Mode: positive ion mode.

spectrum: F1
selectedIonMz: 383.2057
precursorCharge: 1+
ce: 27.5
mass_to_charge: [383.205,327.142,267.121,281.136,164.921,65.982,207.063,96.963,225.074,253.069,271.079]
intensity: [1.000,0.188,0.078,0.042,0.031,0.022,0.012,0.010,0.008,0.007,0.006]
label: ["precursor","C14H24NaO7+","C12H20NaO5+","C13H22NaO5+",null,null,"C9H12NaO4+",null,"C9H14NaO5+",null,null]
Call: [M+Na]+ of C18H32O7, probably Tributyl citrate, CCCCOC(=O)CC(O)(CC(=O)OCCCC)C(=O)OCCCC. Likely class: Carboxylic acids and derivatives. Estimated probability 0.88. Eluted at 0.0 min.
Ranked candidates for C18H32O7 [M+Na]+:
- 88% Tributyl citrate, CCCCOC(=O)CC(O)(CC(=O)OCCCC)C(=O)OCCCC
- 6% tris(2-methylpropyl) 2-hydroxypropane-1,2,3-tricarboxylate, CC(C)COC(=O)CC(O)(CC(=O)OCC(C)C)C(=O)OCC(C)C
- 6% something else

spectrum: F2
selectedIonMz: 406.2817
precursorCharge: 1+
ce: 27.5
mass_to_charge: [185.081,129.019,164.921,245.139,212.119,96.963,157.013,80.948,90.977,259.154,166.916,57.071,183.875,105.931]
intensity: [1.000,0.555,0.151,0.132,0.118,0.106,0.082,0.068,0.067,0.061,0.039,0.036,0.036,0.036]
label: ["C9H13O4+","C5H5O4+",null,"C12H21O5+",null,null,"C6H5O5+",null,null,"C13H23O5+",null,null,null,null]
Call: Tentatively CCCCCCOC(=O)C(O)(CC(=O)OCCCC)CC(=O)OCCCC or a related isomer (C20H36O7, [M+NH4]+). Likely class: Carboxylic acids and derivatives. Estimated probability 0.52. Eluted at 0.0 min.
Ranked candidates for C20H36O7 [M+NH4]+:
- 41% CCCCCCOC(=O)C(O)(CC(=O)OCCCC)CC(=O)OCCCC
- 7% CCCCCCOC(=O)CC(O)(CC(=O)OCCCC)C(=O)OCCCC (in silico)
- 52% something else

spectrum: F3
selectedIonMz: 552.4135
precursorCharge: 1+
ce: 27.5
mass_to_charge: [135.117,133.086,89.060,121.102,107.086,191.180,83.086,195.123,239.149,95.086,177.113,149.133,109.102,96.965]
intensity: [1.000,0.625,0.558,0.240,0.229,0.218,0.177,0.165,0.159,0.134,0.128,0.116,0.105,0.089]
label: ["C10H15+","C6H13O3+","C4H9O2+","C9H13+","C8H11+","C14H23+","C6H11+","C8H19O5+","C10H23O6+","C7H11+","C8H17O4+","C11H17+","C8H13+",null]
Call: Tentative composition C28H58NO9+. Estimated probability 0.64. Eluted at 0.0 min.

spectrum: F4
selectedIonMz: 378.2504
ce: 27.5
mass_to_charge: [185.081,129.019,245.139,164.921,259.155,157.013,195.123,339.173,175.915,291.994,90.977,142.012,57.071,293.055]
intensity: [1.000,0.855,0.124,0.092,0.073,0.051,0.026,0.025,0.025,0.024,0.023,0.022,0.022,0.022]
label: ["C9H13O4+","C5H5O4+","C12H21O5+ (piece *C(O)(CC(=O)OCCCC)C(=O)OCCCC)",null,"C13H23O5+","C6H5O5+",null,null,null,null,null,null,null,null]
Call: [M+NH4]+ of C18H32O7, probably Tributyl citrate, CCCCOC(=O)CC(O)(CC(=O)OCCCC)C(=O)OCCCC. Likely class: Carboxylic acids and derivatives. Estimated probability 0.72. Eluted at 0.0 min.
Ranked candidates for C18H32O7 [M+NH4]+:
- 72% Tributyl citrate, CCCCOC(=O)CC(O)(CC(=O)OCCCC)C(=O)OCCCC
- 5% tris(2-methylpropyl) 2-hydroxypropane-1,2,3-tricarboxylate, CC(C)COC(=O)CC(O)(CC(=O)OCC(C)C)C(=O)OCC(C)C
- 3% dibutyl 2-(1-butylperoxyethenyl)-2-hydroxybutanedioate, C=C(OOCCCC)C(O)(CC(=O)OCCCC)C(=O)OCCCC
- 20% something else

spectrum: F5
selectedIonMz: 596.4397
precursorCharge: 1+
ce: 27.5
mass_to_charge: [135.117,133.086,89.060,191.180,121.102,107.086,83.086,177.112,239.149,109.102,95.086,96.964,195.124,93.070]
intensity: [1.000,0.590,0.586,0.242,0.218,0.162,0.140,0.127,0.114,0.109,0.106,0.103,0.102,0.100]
label: ["C10H15+","C6H13O3+","C4H9O2+","C14H23+","C9H13+","C8H11+","C6H11+","C8H17O4+","C10H23O6+","C8H13+","C7H11+",null,"C8H19O5+","C7H9+"]
Call: Tentative composition C30H62NO10+. Estimated probability 0.52. Eluted at 0.0 min.

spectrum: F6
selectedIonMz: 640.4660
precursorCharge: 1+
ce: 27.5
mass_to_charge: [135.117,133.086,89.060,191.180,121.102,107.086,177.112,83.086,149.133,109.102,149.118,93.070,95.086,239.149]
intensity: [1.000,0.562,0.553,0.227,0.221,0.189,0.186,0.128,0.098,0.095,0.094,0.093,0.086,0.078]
label: ["C10H15+","C6H13O3+","C4H9O2+","C14H23+","C9H13+","C8H11+","C8H17O4+","C6H11+","C11H17+","C8H13+","C7H17O3+","C7H9+","C7H11+","C10H23O6+"]
Call: Tentative composition C32H66NO11+. This spectrum alone may not be enough to confirm it. Estimated probability 0.79. Eluted at 0.0 min.

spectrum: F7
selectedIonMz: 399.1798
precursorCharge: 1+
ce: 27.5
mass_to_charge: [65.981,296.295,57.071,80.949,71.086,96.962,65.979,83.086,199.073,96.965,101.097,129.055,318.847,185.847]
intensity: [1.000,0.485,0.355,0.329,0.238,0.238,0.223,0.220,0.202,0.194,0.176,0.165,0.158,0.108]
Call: Tentative composition C18H32KO7+. This ion alone may not settle the call. Much of the strong signal is not assigned to this ion. Eluted at 0.0 min.

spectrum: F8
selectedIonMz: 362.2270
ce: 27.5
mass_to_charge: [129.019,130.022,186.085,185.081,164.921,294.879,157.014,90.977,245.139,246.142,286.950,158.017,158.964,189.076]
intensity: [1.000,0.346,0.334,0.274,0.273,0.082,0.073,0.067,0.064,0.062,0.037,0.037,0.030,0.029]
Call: [M+H]+ of C18H32O7, probably Tributyl citrate, CCCCOC(=O)CC(O)(CC(=O)OCCCC)C(=O)OCCCC. Likely class: Carboxylic acids and derivatives. The selected precursor is its M+1 isotope peak. Estimated probability 0.73. Eluted at 0.0 min.

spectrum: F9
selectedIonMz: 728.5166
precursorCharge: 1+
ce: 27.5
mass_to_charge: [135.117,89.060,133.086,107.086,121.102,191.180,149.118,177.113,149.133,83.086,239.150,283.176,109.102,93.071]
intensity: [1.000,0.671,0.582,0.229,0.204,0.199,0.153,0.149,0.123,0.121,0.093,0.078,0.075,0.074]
label: ["C10H15+","C4H9O2+","C6H13O3+","C8H11+","C9H13+","C14H23+","C7H17O3+","C8H17O4+","C11H17+","C6H11+","C10H23O6+","C12H27O7+","C8H13+","C7H9+"]
Call: Tentative composition C36H74NO13+. This spectrum alone may not be enough to confirm it. Estimated probability 0.81. Eluted at 0.1 min.
Ranked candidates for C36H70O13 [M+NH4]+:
- 12% CCCCCCCCCC(=O)OCCOCCOCCOCCOCCOCCOCCOCCOCCOCCOC(=O)CCCCC
- 8% CCCCC(CC)C(=O)OCCOCCOCCOCCOCCOCCOCCOCCOCCOCCOC(=O)C(CC)CCCC
- 4% CCCCCCCC(=O)OCCOCCOCCOCCOCCOCCOCCOCCOCCOCCOC(=O)C(CC)CCCC
- 76% something else

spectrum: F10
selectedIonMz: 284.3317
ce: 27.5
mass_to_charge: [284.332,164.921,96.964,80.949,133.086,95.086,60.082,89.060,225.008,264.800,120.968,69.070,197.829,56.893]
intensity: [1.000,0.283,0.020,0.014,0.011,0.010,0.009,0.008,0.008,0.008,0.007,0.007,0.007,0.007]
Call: Tentative composition C19H42N+. This spectrum alone may not be enough to confirm it. Eluted at 0.1 min.

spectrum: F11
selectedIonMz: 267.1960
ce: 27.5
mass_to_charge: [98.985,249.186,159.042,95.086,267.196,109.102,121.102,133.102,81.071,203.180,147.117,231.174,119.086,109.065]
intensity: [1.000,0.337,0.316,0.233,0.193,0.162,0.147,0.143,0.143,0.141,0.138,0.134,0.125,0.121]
label: [null,"C16H25O2+",null,"C7H11+","precursor","C8H13+","C9H13+","C10H13+","C6H9+","C15H23+","C11H15+","C16H23O+","C9H11+","C7H9O+"]
Call: Composition C16H27O3+; not identified further. Estimated probability 0.96. Eluted at 0.1 min.

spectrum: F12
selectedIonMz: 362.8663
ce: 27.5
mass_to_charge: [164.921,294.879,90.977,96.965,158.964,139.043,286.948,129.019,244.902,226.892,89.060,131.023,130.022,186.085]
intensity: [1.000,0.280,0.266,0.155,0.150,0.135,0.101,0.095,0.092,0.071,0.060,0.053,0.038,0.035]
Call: Reads as inorganic or metal-containing ion. Estimated probability 0.80. The spectrum may be mixed. Eluted at 0.1 min.

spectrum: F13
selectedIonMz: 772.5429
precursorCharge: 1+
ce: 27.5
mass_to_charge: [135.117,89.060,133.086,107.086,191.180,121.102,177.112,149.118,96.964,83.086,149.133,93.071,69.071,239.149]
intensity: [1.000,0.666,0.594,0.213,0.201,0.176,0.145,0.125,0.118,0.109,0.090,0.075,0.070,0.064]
label: ["C10H15+","C4H9O2+","C6H13O3+","C8H11+","C14H23+","C9H13+","C8H17O4+","C7H17O3+",null,"C6H11+","C11H17+","C7H9+","C5H9+","C10H23O6+"]
Call: Tentative composition C38H78NO14+. This spectrum alone may not be enough to confirm it. Estimated probability 0.80. Eluted at 0.1 min.

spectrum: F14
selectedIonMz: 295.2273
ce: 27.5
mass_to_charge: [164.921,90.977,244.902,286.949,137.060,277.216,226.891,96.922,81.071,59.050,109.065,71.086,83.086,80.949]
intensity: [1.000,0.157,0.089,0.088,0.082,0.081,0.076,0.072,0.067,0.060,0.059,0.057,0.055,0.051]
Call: C18H31O3+; most likely C18H30O3 as [M+H]+. No structure assigned. Much of the strong signal is not assigned to this ion. The spectrum may be mixed. Eluted at 0.1 min.

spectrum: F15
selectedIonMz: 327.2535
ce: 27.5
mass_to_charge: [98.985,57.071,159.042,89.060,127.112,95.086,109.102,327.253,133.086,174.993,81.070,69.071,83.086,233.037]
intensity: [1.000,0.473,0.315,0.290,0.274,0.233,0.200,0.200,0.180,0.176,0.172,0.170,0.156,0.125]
label: [null,"C4H9+",null,null,"C8H15O+","C7H11+","C8H13+","precursor",null,null,"C6H9+","C5H9+","C6H11+",null]
Call: Tentative composition C19H35O4+. A better scan would help confirm this. Estimated probability 0.83. The spectrum may be mixed. Eluted at 0.1 min.

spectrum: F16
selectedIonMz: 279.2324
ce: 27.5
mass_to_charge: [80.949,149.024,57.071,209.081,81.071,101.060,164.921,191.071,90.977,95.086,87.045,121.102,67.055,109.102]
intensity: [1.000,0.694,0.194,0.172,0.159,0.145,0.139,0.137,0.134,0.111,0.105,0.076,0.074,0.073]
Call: Tentative composition C18H31O2+. A better scan would help confirm this. Much of the strong signal is not assigned to this ion. The spectrum may be mixed. Eluted at 0.1 min.

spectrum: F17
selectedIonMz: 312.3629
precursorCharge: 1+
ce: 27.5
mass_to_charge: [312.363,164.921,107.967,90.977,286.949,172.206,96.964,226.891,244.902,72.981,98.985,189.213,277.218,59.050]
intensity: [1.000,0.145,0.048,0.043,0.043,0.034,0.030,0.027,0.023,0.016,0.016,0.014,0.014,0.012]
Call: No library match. No formula scored well. Low-mass fragments fit 172.206 C11H26N+. The spectrum may be mixed. Eluted at 0.1 min.

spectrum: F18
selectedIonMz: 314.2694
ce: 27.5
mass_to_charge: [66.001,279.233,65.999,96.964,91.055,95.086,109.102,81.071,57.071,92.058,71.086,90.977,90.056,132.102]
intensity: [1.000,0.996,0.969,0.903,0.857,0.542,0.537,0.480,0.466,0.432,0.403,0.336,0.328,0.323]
label: [null,"C18H31O2+",null,null,"C7H7+","C7H11+","C8H13+","C6H9+","C4H9+",null,"C5H11+",null,"C3H8NO2+","C6H14NO2+"]
Call: Composition C18H36NO3+; not identified further. Estimated probability 1.00. Eluted at 0.1 min.

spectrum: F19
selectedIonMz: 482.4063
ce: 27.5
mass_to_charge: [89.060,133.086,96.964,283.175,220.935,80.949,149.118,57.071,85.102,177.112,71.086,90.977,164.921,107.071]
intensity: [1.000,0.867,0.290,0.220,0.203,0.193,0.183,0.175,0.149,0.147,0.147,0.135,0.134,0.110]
label: [null,null,null,"C12H27O7+",null,null,"C7H17O3+","C4H9+","C6H13+",null,"C5H11+",null,null,"C4H11O3+"]
Call: C25H56NO7+; most likely C25H52O7 as [M+NH4]+. No structure assigned. Estimated probability 0.88. Eluted at 0.1 min.
Ranked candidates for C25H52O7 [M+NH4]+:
- 23% CCCCCCCCCCCCCOCCOCCOCCOCCOCCOCCO
- 6% CCCCCCCCCCCC(C)OCCOCCOCCOCCOCCOCCO (in silico)
- 71% something else

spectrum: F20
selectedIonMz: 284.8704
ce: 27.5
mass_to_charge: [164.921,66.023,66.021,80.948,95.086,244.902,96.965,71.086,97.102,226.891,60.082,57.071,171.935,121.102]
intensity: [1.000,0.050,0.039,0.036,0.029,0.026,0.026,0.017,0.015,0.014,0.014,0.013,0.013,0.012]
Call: Reads as inorganic or metal-containing ion. Estimated probability 0.80. The spectrum may be mixed. Eluted at 0.1 min.

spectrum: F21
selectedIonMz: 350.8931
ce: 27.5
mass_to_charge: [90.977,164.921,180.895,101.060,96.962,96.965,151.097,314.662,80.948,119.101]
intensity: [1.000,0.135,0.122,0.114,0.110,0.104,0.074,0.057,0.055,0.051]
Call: Reads as inorganic or metal-containing ion. Estimated probability 0.80. Eluted at 0.1 min.

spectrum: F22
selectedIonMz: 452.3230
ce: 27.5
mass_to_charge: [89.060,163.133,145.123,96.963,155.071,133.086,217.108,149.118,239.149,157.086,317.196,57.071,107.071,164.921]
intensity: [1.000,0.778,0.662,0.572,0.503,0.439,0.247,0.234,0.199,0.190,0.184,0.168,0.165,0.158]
label: ["C4H9O2+","C8H19O3+","C8H17O2+",null,"C8H11O3+","C6H13O3+","C10H17O5+","C7H17O3+","C10H23O6+","C8H13O3+",null,"C4H9+","C4H11O3+",null]
Call: Tentatively Bis[2-(2-butoxyethoxy)ethyl] hexandioate, CCCCOCCOCCOC(=O)CCCCC(=O)OCCOCCOCCCC (C22H42O8, [M+NH4]+). Estimated probability 0.69. Eluted at 0.2 min.
Ranked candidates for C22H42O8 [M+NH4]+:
- 69% Bis[2-(2-butoxyethoxy)ethyl] hexandioate, CCCCOCCOCCOC(=O)CCCCC(=O)OCCOCCOCCCC
- 31% something else

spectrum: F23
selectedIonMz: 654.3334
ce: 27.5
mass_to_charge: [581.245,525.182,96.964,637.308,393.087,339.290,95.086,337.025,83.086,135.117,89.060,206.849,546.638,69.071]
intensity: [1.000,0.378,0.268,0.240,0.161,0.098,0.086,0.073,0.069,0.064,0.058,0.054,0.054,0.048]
label: ["C29H43O8P2+","C25H35O8P2+",null,"C33H51O8P2+","C15H23O8P2+","C21H39O3+","C7H11+","C11H15O8P2+","C6H11+","C10H15+",null,null,null,"C5H9+"]
Call: Tentative composition C33H54NO8P2+. This spectrum alone may not be enough to confirm it. Estimated probability 0.66. Eluted at 0.2 min.
Ranked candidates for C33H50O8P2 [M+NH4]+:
- 34% CC(C)(C)c1ccc(OP2(=O)OCC3(CO2)COP(=O)(Oc2ccc(C(C)(C)C)cc2C(C)(C)C)OC3)c(C(C)(C)C)c1
- 66% something else

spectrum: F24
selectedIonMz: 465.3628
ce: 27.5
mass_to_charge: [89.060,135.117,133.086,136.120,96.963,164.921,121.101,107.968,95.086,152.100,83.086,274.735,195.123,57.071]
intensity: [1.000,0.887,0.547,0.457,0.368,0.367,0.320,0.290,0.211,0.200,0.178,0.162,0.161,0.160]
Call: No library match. No formula scored well. Low-mass fragments fit 135.117 C10H15+, 133.086 C6H13O3+, 121.101 C9H13+, 95.086 C7H11+, 89.060 C4H9O2+, 83.086 C6H11+. Eluted at 0.2 min.

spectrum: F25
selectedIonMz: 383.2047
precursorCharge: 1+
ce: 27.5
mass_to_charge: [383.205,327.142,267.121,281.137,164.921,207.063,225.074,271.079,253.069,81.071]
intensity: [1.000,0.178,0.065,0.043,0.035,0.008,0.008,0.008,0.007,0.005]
label: ["precursor","C14H24NaO7+","C12H20NaO5+","C13H22NaO5+",null,"C9H12NaO4+","C9H14NaO5+","C10H16NaO7+",null,null]
Call: [M+Na]+ of C18H32O7, probably Tributyl citrate, CCCCOC(=O)CC(O)(CC(=O)OCCCC)C(=O)OCCCC. Estimated probability 0.88. Eluted at 0.2 min.
Ranked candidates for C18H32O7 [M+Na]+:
- 88% Tributyl citrate, CCCCOC(=O)CC(O)(CC(=O)OCCCC)C(=O)OCCCC
- 6% tris(2-methylpropyl) 2-hydroxypropane-1,2,3-tricarboxylate, CC(C)COC(=O)CC(O)(CC(=O)OCC(C)C)C(=O)OCC(C)C
- 6% something else

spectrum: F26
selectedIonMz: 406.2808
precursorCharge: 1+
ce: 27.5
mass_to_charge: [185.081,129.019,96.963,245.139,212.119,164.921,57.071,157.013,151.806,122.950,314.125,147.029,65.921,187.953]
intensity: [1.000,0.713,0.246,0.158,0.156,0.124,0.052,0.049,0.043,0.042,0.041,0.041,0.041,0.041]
label: ["C9H13O4+","C5H5O4+",null,"C12H21O5+",null,null,"C4H9+","C6H5O5+",null,null,null,"C5H7O5+",null,null]
Call: Tentatively CCCCCCOC(=O)C(O)(CC(=O)OCCCC)CC(=O)OCCCC or a related isomer (C20H36O7, [M+NH4]+). Likely class: Carboxylic acids and derivatives. Estimated probability 0.52. Eluted at 0.2 min.
Ranked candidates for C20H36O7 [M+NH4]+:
- 41% CCCCCCOC(=O)C(O)(CC(=O)OCCCC)CC(=O)OCCCC
- 7% CCCCCCOC(=O)CC(O)(CC(=O)OCCCC)C(=O)OCCCC (in silico)
- 52% something else

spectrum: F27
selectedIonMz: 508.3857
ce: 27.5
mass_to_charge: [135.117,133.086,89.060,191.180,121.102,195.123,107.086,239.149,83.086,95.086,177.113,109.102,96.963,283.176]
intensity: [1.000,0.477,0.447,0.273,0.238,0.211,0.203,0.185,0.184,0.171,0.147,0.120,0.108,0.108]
label: ["C10H15+","C6H13O3+","C4H9O2+","C14H23+","C9H13+","C8H19O5+","C8H11+","C10H23O6+","C6H11+","C7H11+","C8H17O4+","C8H13+",null,"C12H27O7+"]
Call: C26H54NO8+; most likely C26H50O8 as [M+NH4]+. No structure assigned. Estimated probability 0.78. Eluted at 0.2 min.

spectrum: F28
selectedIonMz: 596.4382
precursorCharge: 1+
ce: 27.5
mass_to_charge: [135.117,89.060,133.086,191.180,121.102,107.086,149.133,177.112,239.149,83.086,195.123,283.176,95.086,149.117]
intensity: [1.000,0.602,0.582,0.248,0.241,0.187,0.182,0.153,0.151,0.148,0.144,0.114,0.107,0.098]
label: ["C10H15+","C4H9O2+","C6H13O3+","C14H23+","C9H13+","C8H11+","C11H17+","C8H17O4+","C10H23O6+","C6H11+","C8H19O5+","C12H27O7+","C7H11+","C7H17O3+"]
Call: Tentative composition C30H62NO10+. Estimated probability 0.52. Eluted at 0.2 min.

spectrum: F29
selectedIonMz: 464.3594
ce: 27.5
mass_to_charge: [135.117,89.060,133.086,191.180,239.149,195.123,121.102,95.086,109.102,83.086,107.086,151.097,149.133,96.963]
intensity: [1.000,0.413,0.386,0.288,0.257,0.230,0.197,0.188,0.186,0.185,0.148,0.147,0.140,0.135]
label: ["C10H15+",null,null,"C14H23+","C10H23O6+","C8H19O5+","C9H13+","C7H11+","C8H13+","C6H11+","C8H11+","C6H15O4+","C11H17+",null]
Call: Tentative composition C24H50NO7+. This spectrum alone may not be enough to confirm it. Estimated probability 0.81. Eluted at 0.2 min.
Ranked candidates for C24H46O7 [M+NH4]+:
- 48% Tetraethylene glycol di(2-ethylhexanoate), CCCCC(CC)C(=O)OCCOCCOCCOCCOC(=O)C(CC)CCCC
- 3% 2-[2-[2-(2-octanoyloxyethoxy)ethoxy]ethoxy]ethyl octanoate, CCCCCCCC(=O)OCCOCCOCCOCCOC(=O)CCCCCCC
- 49% something else

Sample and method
Organism or sample type: Homo sapiens
Acquired on: Thermo Q Exactive Orbitrap
Preparation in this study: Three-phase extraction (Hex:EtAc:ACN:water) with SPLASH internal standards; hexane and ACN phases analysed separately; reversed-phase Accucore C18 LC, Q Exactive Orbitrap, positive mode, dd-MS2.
This injection: extract: acetonitrile phase (polar lipids); material: adipose tissue; clinical group: healthy; extraction phase: ACN; chromatography: Reversed phase; Thermo Accucore C18 (150 x 2.1mm,2.6um)
Dataset: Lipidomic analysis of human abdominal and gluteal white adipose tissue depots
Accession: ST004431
